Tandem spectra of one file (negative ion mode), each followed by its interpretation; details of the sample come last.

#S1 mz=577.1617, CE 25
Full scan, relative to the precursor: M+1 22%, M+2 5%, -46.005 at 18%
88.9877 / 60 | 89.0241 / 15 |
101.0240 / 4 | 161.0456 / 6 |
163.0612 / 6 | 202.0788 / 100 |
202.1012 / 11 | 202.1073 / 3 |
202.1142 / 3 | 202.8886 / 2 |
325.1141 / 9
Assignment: No confident match or formula. Observed at 3.6 min.

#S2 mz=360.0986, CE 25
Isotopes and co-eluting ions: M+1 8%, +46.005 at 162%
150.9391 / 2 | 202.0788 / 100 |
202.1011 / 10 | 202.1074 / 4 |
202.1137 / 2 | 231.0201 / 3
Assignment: Unknown. Observed at 4.2 min.

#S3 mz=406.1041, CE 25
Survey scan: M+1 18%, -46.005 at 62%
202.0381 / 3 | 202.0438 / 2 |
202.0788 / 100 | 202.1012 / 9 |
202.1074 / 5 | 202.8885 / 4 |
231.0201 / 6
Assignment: Tentative formulas, best first: C19H18F2N3O3S- (score 0.10, explains 73%). Observed at 4.2 min.

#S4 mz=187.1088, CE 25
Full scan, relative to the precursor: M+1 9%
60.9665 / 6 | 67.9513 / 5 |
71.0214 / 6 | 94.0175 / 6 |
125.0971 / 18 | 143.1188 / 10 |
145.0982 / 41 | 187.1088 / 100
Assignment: [M-H]- of C8H16N2O3; best candidate, uncertain: N-alpha-acetyllysine, CC(=O)NC(CCCCN)C(=O)O. Likely class: Carboxylic acids and derivatives. Observed at 2.6 min.
Ranked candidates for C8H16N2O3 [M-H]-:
  N-alpha-acetyllysine, CC(=O)NC(CCCCN)C(=O)O, p=0.61
  something else, p=0.39
Fragment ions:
  94.0175 C4H2N2O-•
  143.1188 C7H15N2O- (CO2 lost)
  145.0982 C6H13N2O2- (C2H2O lost)
  187.1088 C8H15N2O3- precursor

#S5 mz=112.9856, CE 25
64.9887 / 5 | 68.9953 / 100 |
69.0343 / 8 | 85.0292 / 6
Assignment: Tentatively Trifluoroacetic acid, O=C(O)C(F)(F)F or a related isomer (C2HF3O2, [M-H]-). Likely class: Carboxylic acids and derivatives. Observed at 2.7 min.
Ranked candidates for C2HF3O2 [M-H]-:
  Trifluoroacetic acid, O=C(O)C(F)(F)F, p=0.49
  something else, p=0.51
Fragment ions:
  68.9953 CF3- (CO2 lost)

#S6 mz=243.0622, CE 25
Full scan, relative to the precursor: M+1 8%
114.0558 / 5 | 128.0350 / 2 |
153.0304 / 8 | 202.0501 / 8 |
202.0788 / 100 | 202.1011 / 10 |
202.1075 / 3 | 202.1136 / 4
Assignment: No annotation. Observed at 2.6 min.

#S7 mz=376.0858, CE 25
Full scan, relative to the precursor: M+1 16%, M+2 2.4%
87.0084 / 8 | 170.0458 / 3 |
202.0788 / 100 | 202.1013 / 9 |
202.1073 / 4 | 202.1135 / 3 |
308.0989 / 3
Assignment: The ion is C12H19NNaO11-. Another ion of the same compound would help confirm this. Much of the strong signal is not assigned to this ion. Observed at 3.0 min.

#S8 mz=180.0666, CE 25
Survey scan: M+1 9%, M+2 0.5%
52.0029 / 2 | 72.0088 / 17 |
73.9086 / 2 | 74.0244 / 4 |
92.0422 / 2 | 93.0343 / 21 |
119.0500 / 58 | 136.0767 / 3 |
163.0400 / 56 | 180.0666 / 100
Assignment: Likely Tyrosine, NC(Cc1ccc(O)cc1)C(=O)O (C9H11NO3, [M-H]-). Likely class: Carboxylic acids and derivatives. Observed at 4.0 min.
Ranked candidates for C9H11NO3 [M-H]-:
  Tyrosine, NC(Cc1ccc(O)cc1)C(=O)O, p=0.90
  2-amino-3-(6-oxocyclohexa-2,4-dien-1-yl)propanoic acid, NC(CC1C=CC=CC1=O)C(=O)O, p=0.03
  something else, p=0.07
Fragment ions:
  72.0088 C2H2NO2-
  74.0244 C2H4NO2- glycinate
  93.0343 C6H5O- (C3H5NO2 lost)
  119.0500 C8H7O- (CH3NO2 lost)
  136.0767 C8H10NO- (CO2 lost)
  163.0400 C9H7O3- (NH3 lost)
  180.0666 C9H10NO3- precursor

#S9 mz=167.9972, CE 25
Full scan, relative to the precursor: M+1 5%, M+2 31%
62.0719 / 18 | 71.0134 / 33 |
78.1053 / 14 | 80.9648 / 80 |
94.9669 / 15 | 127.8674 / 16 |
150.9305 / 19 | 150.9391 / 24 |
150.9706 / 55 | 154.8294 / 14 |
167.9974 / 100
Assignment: Precursor loses NH3 to 150.9706. Tentative formulas, best first: C3H6NO5S- (score 0.78, explains 43%). If right, neutral C3H7NO5S, [M-H]-. Under C3H6NO5S-: fragment formulas: 150.9706 C3H3O5S-, 80.9648 HO3S-, 71.0134 C3H3O2-. Observed at 3.1 min.

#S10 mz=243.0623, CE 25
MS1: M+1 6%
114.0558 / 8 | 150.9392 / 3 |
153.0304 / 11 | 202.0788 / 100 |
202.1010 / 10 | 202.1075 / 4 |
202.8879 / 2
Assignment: No annotation. Observed at 3.6 min.

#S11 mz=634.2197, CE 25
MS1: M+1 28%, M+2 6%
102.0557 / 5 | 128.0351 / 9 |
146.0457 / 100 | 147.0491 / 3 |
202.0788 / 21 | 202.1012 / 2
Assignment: Unknown. Observed at 2.5 min.

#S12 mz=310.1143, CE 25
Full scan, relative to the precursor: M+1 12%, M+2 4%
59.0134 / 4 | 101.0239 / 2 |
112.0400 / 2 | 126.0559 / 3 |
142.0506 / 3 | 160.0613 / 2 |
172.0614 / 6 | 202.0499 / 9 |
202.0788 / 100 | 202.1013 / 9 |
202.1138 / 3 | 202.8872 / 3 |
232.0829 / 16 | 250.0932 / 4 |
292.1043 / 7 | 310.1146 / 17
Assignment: Ion formula probably C11H20NO9-. Much of the strong signal is not assigned to this ion. Observed at 2.6 min.

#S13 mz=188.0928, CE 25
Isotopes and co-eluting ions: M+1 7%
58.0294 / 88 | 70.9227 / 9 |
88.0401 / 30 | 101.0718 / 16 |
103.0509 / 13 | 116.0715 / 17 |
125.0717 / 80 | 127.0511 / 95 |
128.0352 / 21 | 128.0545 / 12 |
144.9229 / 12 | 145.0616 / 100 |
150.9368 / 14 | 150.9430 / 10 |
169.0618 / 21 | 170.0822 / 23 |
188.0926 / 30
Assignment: Ion formula probably C8H14NO4-. Much of the strong signal is not assigned to this ion. Observed at 3.6 min.

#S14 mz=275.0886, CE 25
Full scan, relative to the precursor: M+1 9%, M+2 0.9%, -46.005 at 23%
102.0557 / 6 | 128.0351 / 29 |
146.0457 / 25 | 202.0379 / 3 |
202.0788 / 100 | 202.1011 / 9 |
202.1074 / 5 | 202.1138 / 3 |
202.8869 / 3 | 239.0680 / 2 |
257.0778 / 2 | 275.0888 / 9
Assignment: Precursor loses C5H7NO3 to 146.0457. Observed at 2.8 min.

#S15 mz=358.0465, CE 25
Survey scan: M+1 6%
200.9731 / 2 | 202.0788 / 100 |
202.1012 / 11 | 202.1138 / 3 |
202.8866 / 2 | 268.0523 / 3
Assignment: Tentative formulas, best first: C17H10F2N3O2S- (score 0.12, explains 51%). Observed at 4.2 min.

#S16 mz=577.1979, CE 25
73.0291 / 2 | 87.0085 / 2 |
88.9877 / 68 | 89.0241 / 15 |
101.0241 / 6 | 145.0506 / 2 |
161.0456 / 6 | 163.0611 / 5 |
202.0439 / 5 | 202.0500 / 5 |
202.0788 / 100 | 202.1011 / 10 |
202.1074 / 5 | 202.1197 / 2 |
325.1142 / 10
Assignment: Tentative formulas, best first: C26H33N4O9S- (score 0.09, explains 96%). The spectrum may be mixed. Observed at 3.6 min.

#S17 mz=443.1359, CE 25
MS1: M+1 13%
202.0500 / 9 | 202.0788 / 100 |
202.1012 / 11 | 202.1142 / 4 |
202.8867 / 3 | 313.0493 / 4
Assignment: Tentative formulas, best first: C22H21F2N4O2S- (score 0.38, explains 86%). Observed at 4.2 min.

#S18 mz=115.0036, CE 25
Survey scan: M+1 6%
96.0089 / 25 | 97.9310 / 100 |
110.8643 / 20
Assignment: Likely formula C4H4O4 ([M-H]-, ion C4H3O4-). Observed at 3.1 min.

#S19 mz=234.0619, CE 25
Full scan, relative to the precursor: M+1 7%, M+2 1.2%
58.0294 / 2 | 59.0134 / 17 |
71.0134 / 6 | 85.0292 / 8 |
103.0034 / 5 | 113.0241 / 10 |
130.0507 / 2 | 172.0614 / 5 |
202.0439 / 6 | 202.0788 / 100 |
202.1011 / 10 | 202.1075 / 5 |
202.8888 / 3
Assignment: Ion formula probably C8H12NO7-. Much of the strong signal is not assigned to this ion. Observed at 2.8 min.

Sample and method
Organism: Homo sapiens
MS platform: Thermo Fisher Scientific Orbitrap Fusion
Sample: clinical group: maternal vitamin D sufficient (25-D >45 ng/mL); material: infant stool; extract: methanol; sample source: Infant Stool MS Ionization; chromatography: Reversed phase; Phenomenex Luna C18 (100 mm x 1 mm, 3-micron, 100 angstrom Pore); vitamin d status: High
Study: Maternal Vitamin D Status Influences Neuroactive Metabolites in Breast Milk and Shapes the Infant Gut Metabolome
